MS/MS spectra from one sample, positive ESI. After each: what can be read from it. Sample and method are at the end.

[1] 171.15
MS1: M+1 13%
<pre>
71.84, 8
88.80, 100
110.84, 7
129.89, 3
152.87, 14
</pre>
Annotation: Tentative composition C9H19N2O+. This spectrum alone may not be enough to confirm it. Observed at 789 s. CE 35.

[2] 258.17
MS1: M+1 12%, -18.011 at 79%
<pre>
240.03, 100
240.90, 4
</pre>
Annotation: Tentative composition C13H24NO4+. This spectrum alone may not be enough to confirm it. Observed at 807 s. CE 35.

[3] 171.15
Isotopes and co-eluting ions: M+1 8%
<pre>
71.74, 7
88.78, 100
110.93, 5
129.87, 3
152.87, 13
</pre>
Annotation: Tentative composition C9H19N2O+. This spectrum alone may not be enough to confirm it. Observed at 825 s. CE 35.

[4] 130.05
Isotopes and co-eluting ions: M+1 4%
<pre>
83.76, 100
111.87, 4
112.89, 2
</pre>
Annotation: Tentative composition C5H8NO3+. This spectrum alone may not be enough to confirm it. Observed at 840 s. CE 35.

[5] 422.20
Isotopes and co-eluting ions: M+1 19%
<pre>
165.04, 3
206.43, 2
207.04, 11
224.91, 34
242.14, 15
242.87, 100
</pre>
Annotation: Tentative composition C18H32NO10+. This spectrum alone may not be enough to confirm it. Observed at 848 s. CE 35.

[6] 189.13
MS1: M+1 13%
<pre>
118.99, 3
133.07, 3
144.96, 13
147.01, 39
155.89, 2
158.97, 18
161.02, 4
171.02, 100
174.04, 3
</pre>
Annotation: Tentative composition C13H17O+. This spectrum alone may not be enough to confirm it. Observed at 896 s. CE 35.

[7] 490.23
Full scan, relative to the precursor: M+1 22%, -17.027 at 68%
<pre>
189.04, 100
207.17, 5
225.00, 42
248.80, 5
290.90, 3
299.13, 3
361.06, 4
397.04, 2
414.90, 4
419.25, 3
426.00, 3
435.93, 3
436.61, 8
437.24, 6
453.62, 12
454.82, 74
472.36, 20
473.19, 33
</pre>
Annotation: Tentative composition C22H36NO11+. This spectrum alone may not be enough to confirm it. Observed at 898 s. CE 35.

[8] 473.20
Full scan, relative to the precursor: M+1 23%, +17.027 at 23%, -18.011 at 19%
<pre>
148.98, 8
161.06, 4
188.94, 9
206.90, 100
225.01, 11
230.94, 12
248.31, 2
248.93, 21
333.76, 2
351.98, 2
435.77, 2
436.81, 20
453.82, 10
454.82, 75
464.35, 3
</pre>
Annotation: Tentative composition C22H33O11+. This spectrum alone may not be enough to confirm it. Observed at 911 s. CE 35.

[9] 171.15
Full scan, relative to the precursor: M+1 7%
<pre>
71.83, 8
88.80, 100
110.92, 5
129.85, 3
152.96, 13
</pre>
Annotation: Tentative composition C9H19N2O+. This spectrum alone may not be enough to confirm it. Observed at 929 s. CE 35.

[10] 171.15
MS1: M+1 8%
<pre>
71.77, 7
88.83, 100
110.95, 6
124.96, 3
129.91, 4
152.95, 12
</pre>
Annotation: Tentative composition C9H19N2O+. This spectrum alone may not be enough to confirm it. Observed at 950 s. CE 35.

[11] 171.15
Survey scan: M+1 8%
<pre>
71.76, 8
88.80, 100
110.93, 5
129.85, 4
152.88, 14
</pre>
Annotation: Tentative composition C9H19N2O+. This spectrum alone may not be enough to confirm it. Observed at 1042 s. CE 35.

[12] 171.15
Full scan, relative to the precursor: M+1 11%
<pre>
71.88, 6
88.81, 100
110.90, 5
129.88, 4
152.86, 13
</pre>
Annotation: Tentative composition C9H19N2O+. This spectrum alone may not be enough to confirm it. Observed at 1100 s. CE 35.

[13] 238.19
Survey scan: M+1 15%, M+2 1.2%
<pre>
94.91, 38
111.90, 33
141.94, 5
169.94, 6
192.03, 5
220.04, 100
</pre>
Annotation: Tentative composition C13H24N3O+. This spectrum alone may not be enough to confirm it. Observed at 1128 s. CE 35.

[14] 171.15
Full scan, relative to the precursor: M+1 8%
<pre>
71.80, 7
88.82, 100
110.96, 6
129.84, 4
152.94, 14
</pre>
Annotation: Tentative composition C9H19N2O+. This spectrum alone may not be enough to confirm it. Observed at 1150 s. CE 35.

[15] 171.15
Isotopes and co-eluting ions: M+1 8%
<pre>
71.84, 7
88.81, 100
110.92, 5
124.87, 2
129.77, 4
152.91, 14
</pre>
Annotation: Tentative composition C9H19N2O+. This spectrum alone may not be enough to confirm it. Observed at 1180 s. CE 35.

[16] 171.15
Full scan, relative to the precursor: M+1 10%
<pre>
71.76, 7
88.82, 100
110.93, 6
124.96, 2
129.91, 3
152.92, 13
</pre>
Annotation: Tentative composition C9H19N2O+. This spectrum alone may not be enough to confirm it. Observed at 1226 s. CE 35.

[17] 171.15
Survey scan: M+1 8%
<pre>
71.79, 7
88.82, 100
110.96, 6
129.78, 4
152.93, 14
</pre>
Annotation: Tentative composition C9H19N2O+. This spectrum alone may not be enough to confirm it. Observed at 1262 s. CE 35.

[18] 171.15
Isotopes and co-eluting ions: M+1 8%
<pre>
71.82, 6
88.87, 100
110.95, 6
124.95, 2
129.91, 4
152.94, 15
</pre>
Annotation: Tentative composition C9H19N2O+. This spectrum alone may not be enough to confirm it. Observed at 1309 s. CE 35.

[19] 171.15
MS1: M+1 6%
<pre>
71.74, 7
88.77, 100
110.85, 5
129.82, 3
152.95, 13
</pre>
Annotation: Tentative composition C9H19N2O+. This spectrum alone may not be enough to confirm it. Observed at 1358 s. CE 35.

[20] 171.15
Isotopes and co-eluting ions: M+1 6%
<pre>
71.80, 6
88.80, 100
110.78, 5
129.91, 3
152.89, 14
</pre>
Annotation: Tentative composition C9H19N2O+. This spectrum alone may not be enough to confirm it. Observed at 1410 s. CE 35.

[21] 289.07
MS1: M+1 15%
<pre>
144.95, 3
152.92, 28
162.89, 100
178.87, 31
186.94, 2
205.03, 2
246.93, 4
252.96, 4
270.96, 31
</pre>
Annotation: Tentative composition C15H13O6+. This spectrum alone may not be enough to confirm it. Observed at 1454 s. CE 35.

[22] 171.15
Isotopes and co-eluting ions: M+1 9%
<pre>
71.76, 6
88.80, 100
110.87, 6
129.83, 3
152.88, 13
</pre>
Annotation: Tentative composition C9H19N2O+. This spectrum alone may not be enough to confirm it. Observed at 1483 s. CE 35.

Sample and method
Species named by the depositors: Solanum lycopersicum
Instrument: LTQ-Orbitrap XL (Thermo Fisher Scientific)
Sample: dev stage: stage 3 fruit; organism: Solanum lycopersicum; tissue: fruit; isolate: KTP001
Dataset: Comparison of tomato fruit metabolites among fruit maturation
